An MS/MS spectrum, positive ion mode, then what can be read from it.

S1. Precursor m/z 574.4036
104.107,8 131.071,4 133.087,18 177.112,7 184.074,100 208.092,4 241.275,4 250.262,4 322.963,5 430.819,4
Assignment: By mass alone: 133.087 C6H13O3+, 104.107 C5H14NO+. Often a marker: 133.087 (polyethylene glycol unit); isomers are possible. Formula: undetermined. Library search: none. Retention 5.3 min.

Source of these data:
Acquired on: LTQ Velos ETD
Method: LC-MS/MS lipidomics, positive mode
Run type: pooled QC
Dataset: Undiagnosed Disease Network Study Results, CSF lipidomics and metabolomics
